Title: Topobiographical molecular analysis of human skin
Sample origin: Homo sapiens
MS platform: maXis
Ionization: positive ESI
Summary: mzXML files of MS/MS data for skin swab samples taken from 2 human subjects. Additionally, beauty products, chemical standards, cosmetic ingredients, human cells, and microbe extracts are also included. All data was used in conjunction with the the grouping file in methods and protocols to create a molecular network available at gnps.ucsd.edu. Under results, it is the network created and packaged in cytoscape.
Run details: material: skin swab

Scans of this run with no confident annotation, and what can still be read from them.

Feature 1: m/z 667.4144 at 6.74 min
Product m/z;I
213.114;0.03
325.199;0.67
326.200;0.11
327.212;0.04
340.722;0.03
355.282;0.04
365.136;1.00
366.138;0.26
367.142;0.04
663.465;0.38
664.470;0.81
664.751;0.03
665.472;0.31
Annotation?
Best ion formula, uncertain: C38H60NaO8+. Another ion of the same compound would help confirm this.

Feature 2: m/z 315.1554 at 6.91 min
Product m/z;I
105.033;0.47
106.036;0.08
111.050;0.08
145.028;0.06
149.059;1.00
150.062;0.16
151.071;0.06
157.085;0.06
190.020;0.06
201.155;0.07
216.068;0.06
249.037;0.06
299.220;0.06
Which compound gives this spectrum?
Best ion formula, uncertain: C17H24NaO4+.
Chance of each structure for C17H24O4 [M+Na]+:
- 2-octanoyloxyethyl benzoate, CCCCCCCC(=O)OCCOC(=O)c1ccccc1 (0.20)
- 2-(2-ethylhexanoyloxy)ethyl benzoate, CCCCC(CC)C(=O)OCCOC(=O)c1ccccc1 (0.05)
- none of these (0.75)
Peaks:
- 157.085 C8H13O3+
- 151.071 C7H12NaO2+
- 149.059 C9H9O2+
- 145.028 C9H5O2+
- 105.033 C7H5O+

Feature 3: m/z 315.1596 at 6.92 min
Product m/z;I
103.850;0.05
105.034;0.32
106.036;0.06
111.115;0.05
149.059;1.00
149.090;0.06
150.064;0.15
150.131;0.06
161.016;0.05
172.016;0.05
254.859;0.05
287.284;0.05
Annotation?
Best ion formula, uncertain: C19H23O4+. Another ion of the same compound would help confirm this.
Peaks:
- 149.059 C9H9O2+
- 111.115 C8H15+
- 105.034 C7H5O+

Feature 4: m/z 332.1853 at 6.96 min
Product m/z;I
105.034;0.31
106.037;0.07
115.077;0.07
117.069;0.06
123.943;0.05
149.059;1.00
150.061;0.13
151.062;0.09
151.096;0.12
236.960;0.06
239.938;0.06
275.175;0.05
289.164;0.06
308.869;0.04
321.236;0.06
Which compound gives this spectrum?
Best ion formula, uncertain: C19H26NO4+. Likely class: Benzene and substituted derivatives.
Peaks:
- 151.096 C6H15O4+
- 149.059 C9H9O2+
- 117.069 C9H9+
- 105.034 C7H5O+

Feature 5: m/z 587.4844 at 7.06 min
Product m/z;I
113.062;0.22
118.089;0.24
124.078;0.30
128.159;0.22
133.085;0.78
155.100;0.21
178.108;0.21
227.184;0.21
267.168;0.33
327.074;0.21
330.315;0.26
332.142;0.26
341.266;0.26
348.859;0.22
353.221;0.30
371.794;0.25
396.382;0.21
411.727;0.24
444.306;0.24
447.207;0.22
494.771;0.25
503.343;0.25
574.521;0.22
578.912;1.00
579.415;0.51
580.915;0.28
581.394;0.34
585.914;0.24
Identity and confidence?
Best ion formula, uncertain: C34H67O7+. A better scan would help confirm this.

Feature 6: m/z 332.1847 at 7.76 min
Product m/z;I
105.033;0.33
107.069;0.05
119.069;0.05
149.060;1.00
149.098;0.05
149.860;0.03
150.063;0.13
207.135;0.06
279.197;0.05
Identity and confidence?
Best ion formula, uncertain: C19H26NO4+. A better scan would help confirm this.
Peaks:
- 207.135 C13H19O2+
- 149.060 C9H9O2+
- 119.069 C5H11O3+
- 107.069 C4H11O3+
- 105.033 C7H5O+

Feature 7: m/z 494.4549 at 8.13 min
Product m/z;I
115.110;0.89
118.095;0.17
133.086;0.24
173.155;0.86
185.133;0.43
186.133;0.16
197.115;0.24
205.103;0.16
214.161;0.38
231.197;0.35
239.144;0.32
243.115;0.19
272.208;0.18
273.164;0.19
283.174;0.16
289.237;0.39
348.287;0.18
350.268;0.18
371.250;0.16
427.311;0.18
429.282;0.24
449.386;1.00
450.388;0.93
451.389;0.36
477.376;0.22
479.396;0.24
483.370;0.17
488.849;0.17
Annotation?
Best ion formula, uncertain: C31H60NO3+. This spectrum alone may not be enough to confirm it.

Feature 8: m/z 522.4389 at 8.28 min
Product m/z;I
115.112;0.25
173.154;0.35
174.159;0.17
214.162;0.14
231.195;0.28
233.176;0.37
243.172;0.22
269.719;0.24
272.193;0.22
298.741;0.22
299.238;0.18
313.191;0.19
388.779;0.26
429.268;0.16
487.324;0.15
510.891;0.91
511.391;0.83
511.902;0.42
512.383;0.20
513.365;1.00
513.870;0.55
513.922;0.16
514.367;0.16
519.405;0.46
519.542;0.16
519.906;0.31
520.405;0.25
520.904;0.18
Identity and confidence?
Best ion formula, uncertain: C28H60NO7+. A better scan would help confirm this. Some main peaks are unassigned, so the spectrum may be mixed.
